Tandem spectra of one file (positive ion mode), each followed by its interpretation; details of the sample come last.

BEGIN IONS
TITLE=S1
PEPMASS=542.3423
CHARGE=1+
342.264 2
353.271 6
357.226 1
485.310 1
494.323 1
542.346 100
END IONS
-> Tentative formulas, best first: C32H48NO6+ 0.09. tR 2.8 min.

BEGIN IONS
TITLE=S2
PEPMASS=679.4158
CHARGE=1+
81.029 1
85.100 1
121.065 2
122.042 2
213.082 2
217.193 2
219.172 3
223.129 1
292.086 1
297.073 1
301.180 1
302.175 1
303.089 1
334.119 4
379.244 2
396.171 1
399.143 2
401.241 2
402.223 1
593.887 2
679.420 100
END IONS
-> [M+Na]+ of C39H60O8; best candidate, uncertain: CC(C)(C)c1cc(CCC(=O)OCC(CO)(CO)COC(=O)CCc2cc(C(C)(C)C)c(O)c(C(C)(C)C)c2)cc(C(C)(C)C)c1O. Class: Benzene and substituted derivatives. This ion alone may not settle the call. Estimated probability 0.67. tR 2.8 min.
Peaks:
  85.100 = C6H13+
  121.065 = C8H9O+
  223.129 = C11H20NaO3+
  301.180 = C19H25O3+
  401.241 = C26H34NaO2+
  679.420 = C39H60NaO8+ (precursor)

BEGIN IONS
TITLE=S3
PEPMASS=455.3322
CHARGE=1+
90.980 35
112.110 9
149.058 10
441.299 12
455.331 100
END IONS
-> Ion formula probably C24H48NaO6+. This scan alone may not settle the call. Estimated probability 0.81. tR 2.8 min.
Peaks:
  149.058 = C9H9O2+
  455.331 = C24H48NaO6+ (precursor)

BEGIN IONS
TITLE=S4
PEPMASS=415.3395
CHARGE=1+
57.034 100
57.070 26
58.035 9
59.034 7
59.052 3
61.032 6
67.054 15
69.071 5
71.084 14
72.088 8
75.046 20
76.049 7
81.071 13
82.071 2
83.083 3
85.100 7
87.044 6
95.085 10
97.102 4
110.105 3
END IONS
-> Likely formula C24H46O5 ([M+H]+, ion C24H47O5+). Estimated probability 0.94. tR 2.9 min.
Peaks:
  57.034 = C3H5O+
  57.070 = C4H9+
  67.054 = C5H7+
  69.071 = C5H9+
  71.084 = C5H11+
  81.071 = C6H9+
  85.100 = C6H13+
  87.044 = C4H7O2+
  95.085 = C7H11+

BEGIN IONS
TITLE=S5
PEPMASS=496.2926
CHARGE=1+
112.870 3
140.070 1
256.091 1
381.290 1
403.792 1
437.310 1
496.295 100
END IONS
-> Ion formula probably C28H44NNaO3P+. This ion alone may not settle the call. tR 3.0 min.

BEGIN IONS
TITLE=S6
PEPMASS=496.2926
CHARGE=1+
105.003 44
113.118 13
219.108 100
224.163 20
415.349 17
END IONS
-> Ion formula probably C28H44NNaO3P+. This ion alone may not settle the call. tR 3.0 min.

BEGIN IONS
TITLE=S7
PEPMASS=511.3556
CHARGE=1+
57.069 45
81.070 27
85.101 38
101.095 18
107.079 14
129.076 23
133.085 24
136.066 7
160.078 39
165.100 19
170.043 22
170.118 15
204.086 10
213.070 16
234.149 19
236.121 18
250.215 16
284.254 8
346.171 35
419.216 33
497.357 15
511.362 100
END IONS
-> By mass alone: 85.101 C6H13+, 81.070 C6H9+, 57.069 C4H9+. tR 3.0 min.

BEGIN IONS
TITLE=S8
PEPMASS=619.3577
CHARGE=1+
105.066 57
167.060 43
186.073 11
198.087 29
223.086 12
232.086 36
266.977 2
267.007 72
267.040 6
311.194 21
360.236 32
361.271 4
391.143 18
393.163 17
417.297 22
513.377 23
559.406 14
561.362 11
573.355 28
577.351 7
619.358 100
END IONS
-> Tentative formulas, best first: C33H51N2O9+ 0.29. Losses from the precursor: C2H2O to 577.351, CH2O2 to 573.355. tR 3.1 min.

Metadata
Sample origin: Antarctic bacteria
MS platform: Agilent QTOF
Study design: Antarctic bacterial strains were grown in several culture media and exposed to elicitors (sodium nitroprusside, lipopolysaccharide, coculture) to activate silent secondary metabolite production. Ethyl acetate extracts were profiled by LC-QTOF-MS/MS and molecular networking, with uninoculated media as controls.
Treatment: sodium nitroprusside (SNP)
Project: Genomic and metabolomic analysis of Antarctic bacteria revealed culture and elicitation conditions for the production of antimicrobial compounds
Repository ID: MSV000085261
